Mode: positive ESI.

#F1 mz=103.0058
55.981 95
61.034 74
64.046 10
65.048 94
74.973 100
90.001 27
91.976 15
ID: Likely inorganic or metal-containing ion. A better scan would help confirm this. (p = 0.78). RT = 0.7 min

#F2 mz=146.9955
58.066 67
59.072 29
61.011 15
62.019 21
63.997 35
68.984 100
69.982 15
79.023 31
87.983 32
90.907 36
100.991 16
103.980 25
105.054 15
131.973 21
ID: Likely inorganic or metal-containing ion. A better scan would help confirm this. (p = 0.78). RT = 0.6 min

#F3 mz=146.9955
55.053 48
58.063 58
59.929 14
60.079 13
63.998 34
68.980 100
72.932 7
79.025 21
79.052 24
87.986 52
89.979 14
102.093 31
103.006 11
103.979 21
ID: Likely inorganic or metal-containing ion. A better scan would help confirm this. (p = 0.78). RT = 0.5 min

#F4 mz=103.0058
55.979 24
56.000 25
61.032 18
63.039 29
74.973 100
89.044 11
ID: Likely inorganic or metal-containing ion. A better scan would help confirm this. (p = 0.78). RT = 0.6 min

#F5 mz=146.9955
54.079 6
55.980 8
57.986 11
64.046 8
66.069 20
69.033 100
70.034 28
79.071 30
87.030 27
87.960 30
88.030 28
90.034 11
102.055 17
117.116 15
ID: Likely inorganic or metal-containing ion. A better scan would help confirm this. (p = 0.70). RT = 0.6 min

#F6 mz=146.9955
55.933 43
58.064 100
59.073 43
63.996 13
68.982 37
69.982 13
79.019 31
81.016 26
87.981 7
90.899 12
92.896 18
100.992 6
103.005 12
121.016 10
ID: Likely inorganic or metal-containing ion. A better scan would help confirm this. (p = 0.78). RT = 0.5 min

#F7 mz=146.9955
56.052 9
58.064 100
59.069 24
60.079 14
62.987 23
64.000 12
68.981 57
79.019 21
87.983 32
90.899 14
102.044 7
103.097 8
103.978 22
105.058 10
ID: Likely inorganic or metal-containing ion. A better scan would help confirm this. (p = 0.78). RT = 0.6 min

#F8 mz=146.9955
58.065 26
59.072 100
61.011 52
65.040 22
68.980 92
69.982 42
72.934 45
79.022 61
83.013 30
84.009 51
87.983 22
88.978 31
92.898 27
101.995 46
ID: Likely inorganic or metal-containing ion. A better scan would help confirm this. (p = 0.78). RT = 0.6 min

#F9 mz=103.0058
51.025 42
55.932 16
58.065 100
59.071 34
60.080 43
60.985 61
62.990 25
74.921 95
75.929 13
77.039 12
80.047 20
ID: Likely inorganic or metal-containing ion. A better scan would help confirm this. (p = 0.76). RT = 0.5 min

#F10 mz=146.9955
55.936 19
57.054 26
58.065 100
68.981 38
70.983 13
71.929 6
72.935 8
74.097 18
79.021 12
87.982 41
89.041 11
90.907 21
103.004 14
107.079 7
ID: Likely inorganic or metal-containing ion. A better scan would help confirm this. (p = 0.78). RT = 0.6 min

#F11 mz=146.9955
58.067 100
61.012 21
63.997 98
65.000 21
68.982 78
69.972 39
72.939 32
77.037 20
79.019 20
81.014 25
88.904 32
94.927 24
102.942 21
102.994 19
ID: Likely inorganic or metal-containing ion. A better scan would help confirm this. (p = 0.76). RT = 0.6 min

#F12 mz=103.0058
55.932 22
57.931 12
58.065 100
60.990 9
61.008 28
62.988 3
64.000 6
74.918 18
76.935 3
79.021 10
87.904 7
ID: Likely inorganic or metal-containing ion. A better scan would help confirm this. (p = 0.75). RT = 0.6 min

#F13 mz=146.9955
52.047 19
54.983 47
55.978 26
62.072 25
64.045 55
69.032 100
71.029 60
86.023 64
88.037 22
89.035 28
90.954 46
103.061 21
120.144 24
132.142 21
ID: Ion formula probably C4H4ClN2O2+. A better scan would help confirm this. Some main peaks are unassigned, so the spectrum may be mixed. RT = 0.6 min

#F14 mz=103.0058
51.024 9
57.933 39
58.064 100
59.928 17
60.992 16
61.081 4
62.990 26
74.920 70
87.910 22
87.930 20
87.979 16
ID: Likely inorganic or metal-containing ion. A better scan would help confirm this. (p = 0.75). RT = 0.5 min

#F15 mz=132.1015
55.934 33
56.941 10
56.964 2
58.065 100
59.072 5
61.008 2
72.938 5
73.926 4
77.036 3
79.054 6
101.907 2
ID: C6H14NO2+; most likely C6H13NO2 as [M+H]+. No structure assigned. (p = 0.72). RT = 0.5 min.
Peak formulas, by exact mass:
  58.065 C3H8N+ loss of C3H6O2
  79.054 C6H7+ loss of 2 H2O + NH3

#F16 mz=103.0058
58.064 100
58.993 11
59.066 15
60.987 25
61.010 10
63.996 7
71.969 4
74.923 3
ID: Likely inorganic or metal-containing ion. A better scan would help confirm this. (p = 0.76). RT = 0.5 min

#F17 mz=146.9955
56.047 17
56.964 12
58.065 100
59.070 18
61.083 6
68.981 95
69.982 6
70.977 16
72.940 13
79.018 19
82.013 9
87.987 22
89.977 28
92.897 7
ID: Likely inorganic or metal-containing ion. A better scan would help confirm this. (p = 0.78). RT = 0.6 min

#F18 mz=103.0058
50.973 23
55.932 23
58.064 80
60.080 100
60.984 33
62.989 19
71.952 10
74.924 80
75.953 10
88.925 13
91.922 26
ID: Likely inorganic or metal-containing ion. A better scan would help confirm this. (p = 0.75). RT = 0.6 min

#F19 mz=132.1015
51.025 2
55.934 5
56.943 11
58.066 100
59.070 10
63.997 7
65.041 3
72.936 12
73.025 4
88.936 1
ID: C6H14NO2+; most likely C6H13NO2 as [M+H]+. No structure assigned. (p = 0.73). RT = 0.6 min.
Peak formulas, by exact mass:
  58.066 C3H8N+ loss of C3H6O2

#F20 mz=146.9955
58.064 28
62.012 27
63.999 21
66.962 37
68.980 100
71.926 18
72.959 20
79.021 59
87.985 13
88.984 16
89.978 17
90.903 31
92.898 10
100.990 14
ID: Likely inorganic or metal-containing ion. A better scan would help confirm this. (p = 0.78). RT = 0.5 min

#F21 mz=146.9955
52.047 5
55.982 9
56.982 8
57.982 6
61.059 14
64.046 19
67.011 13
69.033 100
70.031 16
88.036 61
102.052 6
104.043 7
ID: Ion formula probably C4H4ClN2O2+. A better scan would help confirm this. Some main peaks are unassigned, so the spectrum may be mixed. RT = 0.6 min

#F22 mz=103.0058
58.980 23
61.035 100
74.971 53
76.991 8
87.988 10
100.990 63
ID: Likely inorganic or metal-containing ion. A better scan would help confirm this. (p = 0.78). RT = 0.6 min

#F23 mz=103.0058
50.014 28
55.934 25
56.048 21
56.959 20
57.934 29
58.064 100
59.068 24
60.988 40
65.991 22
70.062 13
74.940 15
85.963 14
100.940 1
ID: Likely inorganic or metal-containing ion. A better scan would help confirm this. (p = 0.76). RT = 0.6 min

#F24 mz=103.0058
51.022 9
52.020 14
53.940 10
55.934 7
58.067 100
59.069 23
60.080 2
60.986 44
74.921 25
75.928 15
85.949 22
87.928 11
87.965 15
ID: Likely inorganic or metal-containing ion. A better scan would help confirm this. (p = 0.75). RT = 0.6 min

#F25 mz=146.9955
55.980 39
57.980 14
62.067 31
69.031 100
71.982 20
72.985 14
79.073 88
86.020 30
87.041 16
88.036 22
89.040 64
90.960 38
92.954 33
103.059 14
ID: Likely inorganic or metal-containing ion. A better scan would help confirm this. (p = 0.78). RT = 0.5 min

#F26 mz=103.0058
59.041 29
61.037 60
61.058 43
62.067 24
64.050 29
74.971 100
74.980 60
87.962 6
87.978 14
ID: Likely inorganic or metal-containing ion. A better scan would help confirm this. (p = 0.77). RT = 0.5 min

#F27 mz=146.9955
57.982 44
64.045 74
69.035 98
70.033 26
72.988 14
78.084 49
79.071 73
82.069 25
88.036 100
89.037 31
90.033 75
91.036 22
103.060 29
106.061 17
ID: Ion formula probably C4H4ClN2O2+. A better scan would help confirm this. Some main peaks are unassigned, so the spectrum may be mixed. RT = 0.6 min

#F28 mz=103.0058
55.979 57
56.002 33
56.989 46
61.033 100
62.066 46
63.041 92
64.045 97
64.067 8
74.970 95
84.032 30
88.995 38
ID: Likely inorganic or metal-containing ion. A better scan would help confirm this. (p = 0.78). RT = 0.6 min

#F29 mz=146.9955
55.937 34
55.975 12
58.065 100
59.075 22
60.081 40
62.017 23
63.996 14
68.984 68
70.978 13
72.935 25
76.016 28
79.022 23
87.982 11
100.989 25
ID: Likely inorganic or metal-containing ion. A better scan would help confirm this. (p = 0.78). RT = 0.6 min

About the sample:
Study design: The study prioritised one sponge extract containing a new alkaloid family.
Run type: standard
Method: UPLC-QTOF MS/MS, Agilent 6545
Title: Marine Specimens Lab
